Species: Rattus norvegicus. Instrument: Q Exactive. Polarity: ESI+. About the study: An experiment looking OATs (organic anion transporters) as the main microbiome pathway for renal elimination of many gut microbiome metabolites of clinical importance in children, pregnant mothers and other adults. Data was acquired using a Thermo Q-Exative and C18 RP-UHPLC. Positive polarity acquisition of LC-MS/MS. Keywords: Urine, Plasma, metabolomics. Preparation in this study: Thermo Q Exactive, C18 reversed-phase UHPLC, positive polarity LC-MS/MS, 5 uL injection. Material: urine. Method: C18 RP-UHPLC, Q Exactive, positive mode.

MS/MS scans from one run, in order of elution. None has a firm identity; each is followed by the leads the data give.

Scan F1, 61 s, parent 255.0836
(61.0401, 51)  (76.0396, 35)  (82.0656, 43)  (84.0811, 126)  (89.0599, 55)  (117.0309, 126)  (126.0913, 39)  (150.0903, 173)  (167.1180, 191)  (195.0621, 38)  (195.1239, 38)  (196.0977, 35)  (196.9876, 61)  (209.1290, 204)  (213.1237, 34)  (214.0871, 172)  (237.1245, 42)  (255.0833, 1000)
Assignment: Mass differences fit C2H4O2 to 195.0621. By mass alone: 89.0599 C4H9O2+, 84.0811 C5H10N+, 76.0396 C2H6NO2+.

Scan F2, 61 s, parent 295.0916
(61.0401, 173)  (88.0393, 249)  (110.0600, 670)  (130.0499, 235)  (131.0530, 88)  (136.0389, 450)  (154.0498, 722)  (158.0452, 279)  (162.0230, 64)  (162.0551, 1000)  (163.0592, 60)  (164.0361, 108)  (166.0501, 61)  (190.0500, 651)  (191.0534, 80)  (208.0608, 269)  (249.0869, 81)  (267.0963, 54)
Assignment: Ion C13H15N2O6+, likely [M+H]+ of C13H14N2O6; structure open.
Fragment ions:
  88.0393 C3H6NO2+
  110.0600 C6H8NO+
  130.0499 C5H8NO3+
  136.0389 C7H6NO2+
  154.0498 C7H8NO3+
  158.0452 C6H8NO4+
  162.0551 C9H8NO2+
  166.0501 C8H8NO3+
  190.0500 C10H8NO3+
  208.0608 C10H10NO4+ loss of C3H5NO2
  249.0869 C12H13N2O4+ loss of CH2O2
  267.0963 C12H15N2O5+ loss of CO

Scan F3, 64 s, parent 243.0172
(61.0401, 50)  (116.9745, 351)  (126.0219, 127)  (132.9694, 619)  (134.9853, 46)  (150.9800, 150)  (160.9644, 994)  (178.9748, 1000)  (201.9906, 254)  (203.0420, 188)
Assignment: Reads as inorganic or metal-containing ion.

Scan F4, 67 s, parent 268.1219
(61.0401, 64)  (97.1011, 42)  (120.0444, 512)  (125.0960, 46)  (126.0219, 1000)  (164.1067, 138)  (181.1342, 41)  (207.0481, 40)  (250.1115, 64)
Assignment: Ion C10H22NO5S+, likely [M+H]+ of C10H21NO5S; structure open. Likely class: Fatty Acyls.
Fragment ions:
  97.1011 C7H13+
  120.0444 C7H6NO+
  125.0960 C8H13O+
  126.0219 C2H8NO3S+
  164.1067 C10H14NO+
  250.1115 C10H20NO4S+ loss of H2O

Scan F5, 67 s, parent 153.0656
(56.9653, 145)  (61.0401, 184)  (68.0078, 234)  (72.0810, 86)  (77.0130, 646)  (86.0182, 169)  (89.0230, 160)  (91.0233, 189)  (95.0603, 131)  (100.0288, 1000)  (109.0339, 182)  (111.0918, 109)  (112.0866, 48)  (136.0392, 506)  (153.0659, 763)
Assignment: Ion C7H9N2O2+, likely [M+H]+ of C7H8N2O2; structure open.

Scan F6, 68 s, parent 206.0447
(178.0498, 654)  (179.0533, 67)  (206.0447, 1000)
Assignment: Likely xanthurenic acid, O=C(O)c1cc(O)c2cccc(O)c2n1 (C10H7NO4, [M+H]+). Likely class: Quinolines and derivatives.
Fragment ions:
  178.0498 C9H8NO3+ loss of CO
  206.0447 C10H8NO4+ precursor
Candidates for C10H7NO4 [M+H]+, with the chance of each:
  xanthurenic acid, O=C(O)c1cc(O)c2cccc(O)c2n1, p=0.72
  something else, p=0.28

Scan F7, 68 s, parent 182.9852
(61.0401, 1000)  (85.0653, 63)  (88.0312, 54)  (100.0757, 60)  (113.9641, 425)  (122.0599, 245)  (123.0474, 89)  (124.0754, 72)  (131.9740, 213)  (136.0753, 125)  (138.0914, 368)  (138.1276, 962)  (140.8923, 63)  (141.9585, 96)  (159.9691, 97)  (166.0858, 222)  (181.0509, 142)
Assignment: No confident match or formula.

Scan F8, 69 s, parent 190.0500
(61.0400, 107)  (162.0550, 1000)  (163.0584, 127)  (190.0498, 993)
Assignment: Likely Kynurenic acid, O=C(O)c1cc(=O)c2ccccc2[nH]1 (C10H7NO3, [M+H]+). A better scan would help confirm this.
Fragment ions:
  162.0550 C9H8NO2+ loss of CO
  190.0498 C10H8NO3+ precursor
Candidates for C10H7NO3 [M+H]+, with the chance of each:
  Kynurenic acid, O=C(O)c1cc(=O)c2ccccc2[nH]1, p=0.72
  something else, p=0.28

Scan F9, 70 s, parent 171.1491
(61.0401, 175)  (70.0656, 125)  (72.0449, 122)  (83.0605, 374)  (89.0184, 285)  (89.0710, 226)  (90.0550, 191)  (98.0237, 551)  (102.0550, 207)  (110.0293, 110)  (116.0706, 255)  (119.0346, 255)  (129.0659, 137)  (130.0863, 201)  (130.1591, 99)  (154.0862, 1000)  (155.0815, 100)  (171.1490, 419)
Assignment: Tentative composition C9H19N2O+. The call may need more than this one scan. Some main peaks are unassigned, so the spectrum may be mixed.

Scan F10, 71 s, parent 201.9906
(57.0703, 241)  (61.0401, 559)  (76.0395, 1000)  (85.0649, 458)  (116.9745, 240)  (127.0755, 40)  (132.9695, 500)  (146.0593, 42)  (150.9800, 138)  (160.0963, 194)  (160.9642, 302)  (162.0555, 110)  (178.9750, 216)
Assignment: Reads as inorganic or metal-containing ion. A better scan would help confirm this.

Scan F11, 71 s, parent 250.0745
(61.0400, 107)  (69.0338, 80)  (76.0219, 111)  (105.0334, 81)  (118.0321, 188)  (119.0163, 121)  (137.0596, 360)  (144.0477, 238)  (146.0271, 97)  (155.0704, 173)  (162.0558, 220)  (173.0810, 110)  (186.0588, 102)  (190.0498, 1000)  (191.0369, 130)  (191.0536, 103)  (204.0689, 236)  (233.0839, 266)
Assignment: Ion C9H16NO5S+, likely [M+H]+ of C9H15NO5S; structure open. Likely class: Carboxylic acids and derivatives.
Fragment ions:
  69.0338 C4H5O+
  76.0219 C2H6NS+
  105.0334 C7H5O+
  118.0321 C4H8NOS+
  119.0163 C4H7O2S+
  137.0596 C8H9O2+
  144.0477 C6H10NOS+
  146.0271 C5H8NO2S+
  155.0704 C8H11O3+ loss of CH5NO2S
  162.0558 C9H8NO2+ loss of H8O3S
  173.0810 C8H13O4+ loss of CH3NOS
  186.0588 C8H12NO2S+ loss of CH2O2 + H2O
  191.0369 C7H11O4S+ loss of C2H5NO
  204.0689 C8H14NO3S+ loss of CH2O2
Candidates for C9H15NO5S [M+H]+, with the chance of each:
  3-[(2R)-2-acetamido-2-carboxyethyl]sulfanylbutanoic acid, CC(=O)NC(CSC(C)CC(=O)O)C(=O)O, p=0.11
  CC(=O)NC(CSCC(C)C(=O)O)C(=O)O, p=0.08
  something else, p=0.81

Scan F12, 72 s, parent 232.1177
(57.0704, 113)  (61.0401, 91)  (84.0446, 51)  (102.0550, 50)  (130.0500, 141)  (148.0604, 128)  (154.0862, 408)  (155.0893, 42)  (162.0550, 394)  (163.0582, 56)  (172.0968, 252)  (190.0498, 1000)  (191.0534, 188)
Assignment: Ion C10H18NO5+, likely [M+H]+ of C10H17NO5; structure open. Likely class: Carboxylic acids and derivatives.
Fragment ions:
  57.0704 C4H9+
  84.0446 C4H6NO+
  102.0550 C4H8NO2+
  130.0500 C5H8NO3+
  148.0604 C5H10NO4+ loss of C5H8O
  154.0862 C8H12NO2+ loss of C2H6O3
  162.0550 C9H8NO2+ loss of CH10O3
  172.0968 C8H14NO3+ loss of C2H4O2
Candidates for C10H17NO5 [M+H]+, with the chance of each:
  CC(C)CC(=O)NC(CCC(=O)O)C(=O)O, p=0.10
  2-(2-methylbutanoylamino)pentanedioic acid, CCC(C)C(=O)NC(CCC(=O)O)C(=O)O, p=0.03
  something else, p=0.87

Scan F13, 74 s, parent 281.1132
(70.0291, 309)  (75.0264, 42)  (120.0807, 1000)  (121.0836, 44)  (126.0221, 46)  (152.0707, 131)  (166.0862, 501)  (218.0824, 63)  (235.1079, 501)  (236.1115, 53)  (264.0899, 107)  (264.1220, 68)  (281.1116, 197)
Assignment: Tentatively beta-aspartyl-phenylalanine, NC(CC(=O)NC(Cc1ccccc1)C(=O)O)C(=O)O (C13H16N2O5, [M+H]+).
Fragment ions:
  70.0291 C3H4NO+
  120.0807 C8H10N+
  152.0707 C8H10NO2+
  166.0862 C9H12NO2+
  235.1079 C12H15N2O3+ loss of CH2O2
  281.1116 C13H17N2O5+ precursor
Candidates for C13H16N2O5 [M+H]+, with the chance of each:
  beta-aspartyl-phenylalanine, NC(CC(=O)NC(Cc1ccccc1)C(=O)O)C(=O)O, p=0.60
  Asp-Phe, NC(CC(=O)O)C(=O)NC(Cc1ccccc1)C(=O)O, p=0.05
  something else, p=0.35

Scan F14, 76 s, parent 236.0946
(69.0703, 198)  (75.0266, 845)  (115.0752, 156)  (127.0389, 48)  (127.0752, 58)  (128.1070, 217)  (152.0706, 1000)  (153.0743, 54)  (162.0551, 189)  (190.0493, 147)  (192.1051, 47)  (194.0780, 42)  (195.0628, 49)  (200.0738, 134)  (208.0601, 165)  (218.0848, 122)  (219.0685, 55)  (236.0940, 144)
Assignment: Tentative composition C9H18NO4S+. The call may need more than this one scan.
Fragment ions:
  69.0703 C5H9+
  75.0266 C3H7S+
  115.0752 C6H11O2+
  127.0389 C6H7O3+
  127.0752 C7H11O2+
  128.1070 C7H14NO+
  152.0706 C8H10NO2+ loss of CH8O2S
  192.1051 C8H18NO2S+ loss of CO2
  200.0738 C9H14NO2S+ loss of 2 H2O
  218.0848 C9H16NO3S+ loss of H2O
  219.0685 C9H15O4S+ loss of NH3
  236.0940 C9H18NO4S+ precursor

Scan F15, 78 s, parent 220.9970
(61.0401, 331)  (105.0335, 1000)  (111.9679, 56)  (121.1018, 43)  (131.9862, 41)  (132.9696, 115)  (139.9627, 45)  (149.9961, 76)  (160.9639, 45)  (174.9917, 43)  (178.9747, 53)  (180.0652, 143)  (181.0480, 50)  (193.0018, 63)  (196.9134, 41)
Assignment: Probably not a sample metabolite as such: iron adduct ion, FeC3H9N4O4+.

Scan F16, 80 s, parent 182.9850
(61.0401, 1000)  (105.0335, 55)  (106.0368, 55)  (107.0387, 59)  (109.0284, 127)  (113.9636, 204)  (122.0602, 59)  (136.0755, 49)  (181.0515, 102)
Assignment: Reads as inorganic or metal-containing ion. A better scan would help confirm this.

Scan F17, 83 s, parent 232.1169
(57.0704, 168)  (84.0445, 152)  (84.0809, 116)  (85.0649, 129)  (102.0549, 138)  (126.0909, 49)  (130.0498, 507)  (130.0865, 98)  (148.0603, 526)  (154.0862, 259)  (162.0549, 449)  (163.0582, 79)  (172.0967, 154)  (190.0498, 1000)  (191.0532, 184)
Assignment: Ion C10H18NO5+, likely [M+H]+ of C10H17NO5; structure open. Likely class: Carboxylic acids and derivatives.
Fragment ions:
  57.0704 C4H9+
  84.0445 C4H6NO+
  84.0809 C5H10N+
  85.0649 C5H9O+
  102.0549 C4H8NO2+
  126.0909 C7H12NO+
  130.0498 C5H8NO3+
  130.0865 C6H12NO2+
  148.0603 C5H10NO4+ loss of C5H8O
  154.0862 C8H12NO2+ loss of C2H6O3
  162.0549 C9H8NO2+ loss of CH10O3
  172.0967 C8H14NO3+ loss of C2H4O2
Candidates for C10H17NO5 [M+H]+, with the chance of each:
  CC(C)CC(=O)NC(CCC(=O)O)C(=O)O, p=0.10
  2-(2-methylbutanoylamino)pentanedioic acid, CCC(C)C(=O)NC(CCC(=O)O)C(=O)O, p=0.03
  something else, p=0.87

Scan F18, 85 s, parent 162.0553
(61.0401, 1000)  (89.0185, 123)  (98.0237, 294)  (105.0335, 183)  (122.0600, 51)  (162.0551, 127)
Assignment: Ion formula C9H8NO2+; adduct and structure open. This ion alone may not settle the call. Some main peaks are unassigned, so the spectrum may be mixed.

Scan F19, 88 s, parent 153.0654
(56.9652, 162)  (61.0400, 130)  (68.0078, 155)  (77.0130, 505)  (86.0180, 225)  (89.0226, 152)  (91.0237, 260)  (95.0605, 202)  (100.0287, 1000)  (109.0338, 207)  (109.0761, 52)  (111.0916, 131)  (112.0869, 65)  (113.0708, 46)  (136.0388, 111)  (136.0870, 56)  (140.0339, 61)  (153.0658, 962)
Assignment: Ion C7H9N2O2+, likely [M+H]+ of C7H8N2O2; structure open. Some main peaks are unassigned, so the spectrum may be mixed.

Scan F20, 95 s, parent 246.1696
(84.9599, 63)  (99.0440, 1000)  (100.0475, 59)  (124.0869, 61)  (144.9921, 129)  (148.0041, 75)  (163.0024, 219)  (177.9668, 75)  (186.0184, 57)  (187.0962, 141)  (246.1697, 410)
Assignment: Ion formula C12H24NO4+; adduct and structure open. A better scan would help confirm this.
Fragment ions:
  99.0440 C5H7O2+
  187.0962 C9H15O4+ loss of C3H9N
  246.1697 C12H24NO4+ precursor

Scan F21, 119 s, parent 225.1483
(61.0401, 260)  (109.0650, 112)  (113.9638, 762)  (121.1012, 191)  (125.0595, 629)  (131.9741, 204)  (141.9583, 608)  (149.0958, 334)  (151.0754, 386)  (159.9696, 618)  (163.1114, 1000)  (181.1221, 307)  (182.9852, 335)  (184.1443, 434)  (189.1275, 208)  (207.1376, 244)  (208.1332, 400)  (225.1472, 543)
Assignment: Ion C13H21O3+, likely [M+H]+ of C13H20O3; structure open.

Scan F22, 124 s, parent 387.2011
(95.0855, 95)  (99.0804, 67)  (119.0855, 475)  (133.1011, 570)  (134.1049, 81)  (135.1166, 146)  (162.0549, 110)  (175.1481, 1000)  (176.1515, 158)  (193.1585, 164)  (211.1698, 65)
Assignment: Ion C19H31O8+, likely [M+H]+ of C19H30O8; structure open.
Fragment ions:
  95.0855 C7H11+
  99.0804 C6H11O+
  119.0855 C9H11+
  133.1011 C10H13+
  135.1166 C10H15+
  175.1481 C13H19+
  193.1585 C13H21O+
  211.1698 C13H23O2+

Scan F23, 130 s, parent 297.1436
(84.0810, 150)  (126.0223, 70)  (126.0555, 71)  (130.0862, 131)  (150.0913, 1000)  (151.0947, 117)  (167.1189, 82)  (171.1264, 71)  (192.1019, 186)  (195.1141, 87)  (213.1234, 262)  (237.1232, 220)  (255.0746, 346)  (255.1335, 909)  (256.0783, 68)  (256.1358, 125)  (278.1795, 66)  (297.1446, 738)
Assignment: Tentative composition C14H21N2O5+.
Fragment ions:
  84.0810 C5H10N+
  126.0555 C6H8NO2+
  130.0862 C6H12NO2+
  150.0913 C9H12NO+
  192.1019 C11H14NO2+
  213.1234 C10H17N2O3+ loss of C4H4O2
  237.1232 C12H17N2O3+ loss of C2H4O2
  255.1335 C12H19N2O4+ loss of C2H2O
  297.1446 C14H21N2O5+ precursor

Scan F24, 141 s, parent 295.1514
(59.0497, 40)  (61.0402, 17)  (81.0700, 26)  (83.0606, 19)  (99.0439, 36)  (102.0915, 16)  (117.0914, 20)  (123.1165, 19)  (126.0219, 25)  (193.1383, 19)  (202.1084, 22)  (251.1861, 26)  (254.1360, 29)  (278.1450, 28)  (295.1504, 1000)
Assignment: Ion formula C14H24NaO5+; adduct and structure open. This ion alone may not settle the call.

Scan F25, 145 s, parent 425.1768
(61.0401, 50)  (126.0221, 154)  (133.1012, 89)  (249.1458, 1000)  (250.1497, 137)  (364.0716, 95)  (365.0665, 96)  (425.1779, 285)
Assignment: Tentative composition C19H30NaO9+. This ion alone may not settle the call.
Fragment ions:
  133.1012 C10H13+
  249.1458 C13H22NaO3+
  425.1779 C19H30NaO9+ precursor
